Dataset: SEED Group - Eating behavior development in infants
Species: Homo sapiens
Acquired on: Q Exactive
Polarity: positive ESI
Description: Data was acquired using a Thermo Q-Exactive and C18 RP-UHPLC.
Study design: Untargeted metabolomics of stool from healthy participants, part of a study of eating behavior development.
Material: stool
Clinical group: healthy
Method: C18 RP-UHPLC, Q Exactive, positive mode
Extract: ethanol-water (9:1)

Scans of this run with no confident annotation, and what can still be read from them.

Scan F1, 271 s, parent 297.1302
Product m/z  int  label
67.055  3  C5H7+
83.011  2
93.070  2
95.086  65  C7H11+
96.089  2
113.096  2
155.107  8  C9H15O2+
177.089  2
215.128  7  C11H19O4+ (C2H3NaO2 lost)
227.119  2
232.928  6
236.124  6
237.110  34  C11H18NaO4+ (C2H4O2 lost)
238.114  2
245.130  10
250.939  3
254.135  5
297.131  100  C13H22NaO6+ precursor
What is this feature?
Likely formula C13H22O6 ([M+Na]+, ion C13H22NaO6+). Confidence 0.85.
Candidates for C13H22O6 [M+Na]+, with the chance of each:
- (3,5-diacetyloxy-2,4-dimethylpentyl) acetate, CC(=O)OCC(C)C(OC(C)=O)C(C)COC(C)=O: 5%
- 2,2-bis(acetyloxymethyl)pentyl acetate, CCCC(COC(C)=O)(COC(C)=O)COC(C)=O: 5%
- 4,7-diacetyloxyheptyl acetate, CC(=O)OCCCC(CCCOC(C)=O)OC(C)=O: 4%
- none of these: 86%

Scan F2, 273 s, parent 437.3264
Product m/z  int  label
67.055  24  C5H7+
71.049  57  C4H7O+
81.070  32  C6H9+
89.060  24
91.054  31  C7H7+
93.070  24  C7H9+
95.086  81  C7H11+
105.070  22  C8H9+
107.086  23  C8H11+
109.101  42  C8H13+
113.096  31  C7H13O+
119.086  48  C9H11+
125.006  24
133.101  37
135.117  24  C10H15+
138.091  42
145.101  25  C11H13+
147.117  24  C11H15+
157.101  23  C12H13+
159.117  22  C12H15+
161.133  22  C12H17+
167.064  49
175.112  45  C12H15O+
199.133  36  C11H19O3+
213.164  41  C16H21+
231.175  24  C16H23O+
235.133  59  C14H19O3+
251.179  26
261.105  22
317.136  46
338.232  41
347.274  34  C26H35+ (H10O5 lost)
365.284  85  C26H37O+ (H8O4 lost)
377.157  100
383.295  92  C26H39O2+ (3 H2O lost)
401.305  64  C26H41O3+ (2 H2O lost)
What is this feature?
The ion is C26H45O5+. Class: Steroids and steroid derivatives. This scan alone may not settle the call. Confidence 0.93.

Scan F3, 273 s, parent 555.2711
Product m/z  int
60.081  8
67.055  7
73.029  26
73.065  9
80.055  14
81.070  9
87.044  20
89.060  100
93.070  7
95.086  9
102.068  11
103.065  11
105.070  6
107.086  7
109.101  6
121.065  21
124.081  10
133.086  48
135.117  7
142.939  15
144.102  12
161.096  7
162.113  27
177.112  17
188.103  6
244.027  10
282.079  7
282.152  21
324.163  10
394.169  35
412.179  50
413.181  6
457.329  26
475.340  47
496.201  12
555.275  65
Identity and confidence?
Low-mass fragments fit 162.113 C7H16NO3+, 144.102 C7H14NO2+, 135.117 C10H15+, 121.065 C8H9O+, 109.101 C8H13+, 107.086 C8H11+, 105.070 C8H9+, 95.086 C7H11+, 93.070 C7H9+, 89.060 C4H9O2+, 87.044 C4H7O2+, 81.070 C6H9+, 73.065 C4H9O+, 73.029 C3H5O2+, 67.055 C5H7+, 60.081 C3H10N+. Possible markers: 89.060 (polyethylene glycol unit).

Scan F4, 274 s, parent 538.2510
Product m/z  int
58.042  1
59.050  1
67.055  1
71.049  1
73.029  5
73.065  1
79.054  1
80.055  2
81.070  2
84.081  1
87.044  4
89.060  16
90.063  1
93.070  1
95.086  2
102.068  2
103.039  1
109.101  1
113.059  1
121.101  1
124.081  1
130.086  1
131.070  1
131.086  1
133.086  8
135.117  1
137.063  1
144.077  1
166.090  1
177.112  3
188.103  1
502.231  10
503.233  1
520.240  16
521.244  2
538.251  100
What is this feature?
Mass differences fit H2O to 520.240, 2 H2O to 502.231. Low-mass fragments fit 135.117 C10H15+, 131.086 C10H11+, 109.101 C8H13+, 103.039 C4H7O3+, 95.086 C7H11+, 93.070 C7H9+, 89.060 C4H9O2+, 87.044 C4H7O2+, 81.070 C6H9+, 79.054 C6H7+, 73.065 C4H9O+, 73.029 C3H5O2+, 71.049 C4H7O+, 67.055 C5H7+. Possible markers: 89.060 (polyethylene glycol unit).

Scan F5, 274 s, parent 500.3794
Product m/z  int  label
57.034  7  C3H5O+
59.050  100  C3H7O+
115.075  4
117.091  41  C6H13O2+
175.133  14  C9H19O3+
233.175  4  C12H25O4+
464.283  2
Annotation?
Likely PPG (8), CC(O)COC(C)COC(C)COC(C)COC(C)COC(C)COC(C)COC(C)CO (C24H50O9, [M+NH4]+). Class: Organooxygen compounds. Confidence 0.72.
Candidates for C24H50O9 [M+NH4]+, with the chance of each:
- PPG (8), CC(O)COC(C)COC(C)COC(C)COC(C)COC(C)COC(C)COC(C)CO: 72%
- CC(O)COC(C)COC(C)COC(C)COCC(C)OCC(C)OCC(C)OCC(C)O: 6%
- none of these: 22%

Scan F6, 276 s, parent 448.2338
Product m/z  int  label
70.065  33
81.070  36  C6H9+
83.086  19  C6H11+
85.029  25  C4H5O2+
93.070  26  C7H9+
95.086  46  C7H11+
105.070  19  C8H9+
107.086  29  C8H11+
109.101  36  C8H13+
117.070  29  C9H9+
119.086  100  C9H11+
121.101  20
131.085  25  C10H11+
135.081  61  C9H11O+
145.101  41  C11H13+
151.075  18  C9H11O2+
159.117  23  C12H15+
169.101  19  C13H13+
171.117  19  C13H15+
251.179  41  C19H23+
269.190  20  C19H25O+
306.206  22  C18H28NO3+
335.236  29
353.248  70
371.259  25
395.296  23
412.258  25
412.766  22
421.268  52
421.770  34
427.215  68
429.260  25
430.271  52
430.774  26
439.279  20
445.226  50
Which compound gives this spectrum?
Tentative composition C24H34NO7+. This scan alone may not settle the call. Confidence 0.74.

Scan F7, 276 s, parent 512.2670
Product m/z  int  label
67.055  3
76.040  100  C2H6NO2+
81.070  9  C6H9+
85.065  18  C5H9O+
93.070  4
95.086  7  C7H11+
105.070  3
107.086  6  C8H11+
109.101  5  C8H13+
119.086  4  C9H11+
121.101  5
131.086  4
133.101  14
135.117  8  C10H15+
145.101  11  C11H13+
147.117  9  C11H15+
149.133  6  C11H17+
157.101  8  C12H13+
159.117  10  C12H15+
161.133  9  C12H17+
173.133  3
175.148  5  C13H19+
185.133  5  C14H17+
187.148  3
189.164  4
197.133  3
199.148  3
201.164  7  C15H21+
211.148  7  C16H19+
213.164  5  C16H21+
215.180  4  C16H23+
239.180  3
311.273  5  C23H35+
321.257  20  C24H33+
339.269  14  C24H35O+
414.301  5  C26H40NO3+ (H2O4S lost)
Best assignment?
Likely formula C26H41NO7S ([M+H]+, ion C26H42NO7S+). Class: Steroids and steroid derivatives. Confidence 0.72.
Candidates, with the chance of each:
- CC(CCC(=O)NCC(=O)O)C1CCC2C3CC=C4CC(OS(=O)(=O)O)CCC4(C)C3CCC12C as [M+H]+: 27%
- CC(CCC(=O)NCC(=O)O)C1CCC2C3C(O)CC4CC(OS(=O)(=O)O)CCC4(C)C3CCC12C as [M+H-H2O]+: 5%
- none of these: 68%

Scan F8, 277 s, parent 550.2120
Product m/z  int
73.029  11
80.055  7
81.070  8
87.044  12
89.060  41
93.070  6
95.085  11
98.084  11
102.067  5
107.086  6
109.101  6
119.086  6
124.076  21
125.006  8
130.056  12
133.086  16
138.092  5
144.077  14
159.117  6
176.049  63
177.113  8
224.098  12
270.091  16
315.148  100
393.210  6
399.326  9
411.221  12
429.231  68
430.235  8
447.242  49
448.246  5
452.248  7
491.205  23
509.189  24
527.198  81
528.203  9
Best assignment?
Low-mass fragments fit 159.117 C12H15+, 138.092 C8H12NO+, 119.086 C9H11+, 109.101 C8H13+, 107.086 C8H11+, 95.085 C7H11+, 93.070 C7H9+, 89.060 C4H9O2+, 87.044 C4H7O2+, 81.070 C6H9+, 73.029 C3H5O2+. Possible markers: 89.060 (polyethylene glycol unit).

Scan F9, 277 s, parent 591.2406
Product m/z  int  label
58.042  9
67.054  4
69.070  3
73.029  34  C3H5O2+
73.065  10  C4H9O+
79.054  3
80.055  15
81.070  12  C6H9+
87.044  29  C4H7O2+
89.060  100  C4H9O2+
90.063  3
93.070  7  C7H9+
95.086  9  C7H11+
102.068  13
103.039  4
107.085  8  C8H11+
109.101  3
113.060  3
121.101  3
124.081  12
133.086  48
134.089  3
140.068  7
145.101  3
146.093  4
151.112  9  C10H15O+
177.111  13  C8H17O4+
229.964  3
329.102  3
335.237  3
353.247  8  C24H33O2+
393.210  3
411.219  4
447.347  4
452.248  32
470.258  20
Which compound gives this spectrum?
Tentative composition C28H40NaO12+. Confidence 0.57.

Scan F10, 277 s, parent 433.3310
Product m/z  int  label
81.070  29  C6H9+
85.065  29  C5H9O+
93.070  19  C7H9+
95.086  31  C7H11+
107.086  23  C8H11+
109.101  38  C8H13+
119.086  36  C9H11+
121.101  18
133.101  24
135.117  20  C10H15+
143.086  20  C11H11+
145.101  35  C11H13+
147.117  18  C11H15+
157.101  15  C12H13+
159.117  39  C12H15+
169.101  29  C13H13+
171.117  22  C13H15+
173.133  15  C13H17+
177.127  26  C12H17O+
183.117  16  C14H15+
197.132  23  C15H17+
199.148  16  C15H19+
201.164  18  C15H21+
225.164  18  C17H21+
251.179  100
253.195  26
269.190  31
271.205  25  C19H27O+
279.210  20
287.200  25  C19H27O2+
297.170  20
297.220  25
361.289  32  C27H37+ (H8O4 lost)
379.300  83  C27H39O+ (3 H2O lost)
397.311  53  C27H41O2+ (2 H2O lost)
415.320  29  C27H43O3+ (H2O lost)
Annotation?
The ion is C27H45O4+. Class: Steroids and steroid derivatives. Confidence 1.00.

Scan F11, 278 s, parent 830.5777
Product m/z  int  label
209.133  3
227.143  4
235.148  5  C18H19+
243.138  8  C16H19O2+
245.153  9  C16H21O2+
253.158  8  C18H21O+
271.169  19  C18H23O2+
285.184  3
297.184  4
307.241  7  C23H31+
311.200  2
317.226  10  C24H29+
335.237  34  C24H31O+
336.240  3
353.248  100  C24H33O2+
354.251  10
371.258  40  C24H35O3+
372.261  4
389.269  59  C24H37O4+
390.272  6
407.279  32  C24H39O5+
408.283  4
424.306  13  C24H42NO5+
Which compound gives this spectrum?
[2M+NH4]+ of C24H38O5; a weak lead is CC(CCC(=O)O)C1CCC2C3C(=O)C(O)C4CC(O)CCC4(C)C3CCC12C or something close to it. Class: Steroids and steroid derivatives. Another ion of the same compound would help confirm this. Confidence 0.68.

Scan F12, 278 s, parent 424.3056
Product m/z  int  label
83.086  3
93.070  2
95.086  5  C7H11+
121.101  4
143.086  4  C11H11+
145.101  6  C11H13+
157.101  4  C12H13+
159.117  3
183.117  4
185.133  4
197.133  4
199.148  5  C15H19+
209.133  7  C16H17+
211.148  3
213.164  3
223.149  3
225.164  5  C17H21+
227.143  8  C16H19O+
235.148  13
243.138  8
245.154  17
253.159  15
271.169  26
285.185  6
297.184  7
307.241  6  C23H31+
311.200  4
317.226  18
335.237  46  C24H31O+ (H11NO4 lost)
336.240  5
353.248  100  C24H33O2+ (H9NO3 lost)
354.251  13
371.258  38  C24H35O3+ (2 H2O + NH3 lost)
372.262  4
389.269  24  C24H37O4+ (H2O + NH3 lost)
390.273  3
What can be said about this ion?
[M+NH4]+ of C24H38O5; best candidate, uncertain: 7-Ketodeoxycholic acid, CC(CCC(=O)O)C1CCC2C3C(=O)CC4CC(O)CCC4(C)C3CC(O)C12C. Class: Steroids and steroid derivatives. Confidence 0.67.
Candidates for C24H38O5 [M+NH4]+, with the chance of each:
- 7-Ketodeoxycholic acid, CC(CCC(=O)O)C1CCC2C3C(=O)CC4CC(O)CCC4(C)C3CC(O)C12C: 67%
- none of these: 33%

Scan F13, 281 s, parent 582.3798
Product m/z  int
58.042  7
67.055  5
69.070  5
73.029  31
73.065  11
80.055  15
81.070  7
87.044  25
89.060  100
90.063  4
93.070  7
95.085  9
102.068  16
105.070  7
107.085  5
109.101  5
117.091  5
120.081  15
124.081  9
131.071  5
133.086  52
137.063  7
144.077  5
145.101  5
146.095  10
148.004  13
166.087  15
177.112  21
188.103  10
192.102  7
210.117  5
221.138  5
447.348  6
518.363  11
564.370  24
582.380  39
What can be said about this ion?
Mass differences fit H2O to 564.370, CH2O2 + H2O to 518.363. Low-mass fragments fit 145.101 C11H13+, 131.071 C6H11O3+, 120.081 C8H10N+, 107.085 C8H11+, 105.070 C8H9+, 95.085 C7H11+, 93.070 C7H9+, 89.060 C4H9O2+, 87.044 C4H7O2+, 81.070 C6H9+, 73.065 C4H9O+, 73.029 C3H5O2+, 69.070 C5H9+, 67.055 C5H7+. Possible markers: 120.081 (phenylalanine immonium), 89.060 (polyethylene glycol unit).

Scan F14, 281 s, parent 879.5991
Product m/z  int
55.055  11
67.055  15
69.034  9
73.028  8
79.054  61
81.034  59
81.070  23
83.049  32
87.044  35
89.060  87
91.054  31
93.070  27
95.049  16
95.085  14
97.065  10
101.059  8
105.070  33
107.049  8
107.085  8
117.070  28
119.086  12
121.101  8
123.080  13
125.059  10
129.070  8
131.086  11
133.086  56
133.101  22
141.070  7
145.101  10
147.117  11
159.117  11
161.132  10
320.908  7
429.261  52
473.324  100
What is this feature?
Low-mass fragments fit 161.132 C12H17+, 159.117 C12H15+, 147.117 C11H15+, 145.101 C11H13+, 141.070 C11H9+, 131.086 C10H11+, 129.070 C10H9+, 123.080 C8H11O+, 119.086 C9H11+, 117.070 C9H9+, 107.085 C8H11+, 107.049 C7H7O+, 105.070 C8H9+, 97.065 C6H9O+, 95.085 C7H11+, 95.049 C6H7O+, 93.070 C7H9+, 91.054 C7H7+, 89.060 C4H9O2+, 87.044 C4H7O2+, 83.049 C5H7O+, 81.070 C6H9+, 81.034 C5H5O+, 79.054 C6H7+, 73.028 C3H5O2+, 69.034 C4H5O+, 67.055 C5H7+, 55.055 C4H7+. Possible markers: 91.054 (benzyl or tropylium), 89.060 (polyethylene glycol unit).

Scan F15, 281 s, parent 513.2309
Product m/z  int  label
60.081  10
67.055  14  C5H7+
76.040  24
79.054  14  C6H7+
81.070  21  C6H9+
83.049  78  C5H7O+
85.028  56  C4H5O2+
85.065  8  C5H9O+
89.060  14  C4H9O2+
91.054  20  C7H7+
93.070  18  C7H9+
95.086  18  C7H11+
105.070  20  C8H9+
107.085  16  C8H11+
109.065  7  C7H9O+
109.101  8  C8H13+
117.070  21  C9H9+
119.086  26  C9H11+
121.101  10
130.086  19
131.086  32  C10H11+
133.086  7
133.101  16
144.102  14
145.101  36  C11H13+
147.117  44  C11H15+
161.132  8  C12H17+
173.132  22  C13H17+
189.164  8  C14H21+
191.143  44  C13H19O+
273.146  9  C15H22NaO3+
333.167  17  C17H26NaO5+
393.188  25  C19H30NaO7+
453.209  55  C21H34NaO9+ (C2H4O2 lost)
454.214  6
513.229  100  C23H38NaO11+ precursor
Identity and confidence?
Likely formula C23H38O11 ([M+Na]+, ion C23H38NaO11+). Another ion of the same compound would help confirm this. Confidence 0.77.

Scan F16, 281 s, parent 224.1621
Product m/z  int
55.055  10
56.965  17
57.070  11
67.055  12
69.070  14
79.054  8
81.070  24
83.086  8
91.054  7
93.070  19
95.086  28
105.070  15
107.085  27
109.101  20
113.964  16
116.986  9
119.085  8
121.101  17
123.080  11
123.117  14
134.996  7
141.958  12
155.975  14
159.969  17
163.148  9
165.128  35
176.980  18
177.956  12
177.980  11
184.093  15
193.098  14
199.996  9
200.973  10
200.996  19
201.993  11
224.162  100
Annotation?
Low-mass fragments fit 83.086 C6H11+, 69.070 C5H9+, 57.070 C4H9+, 55.055 C4H7+.
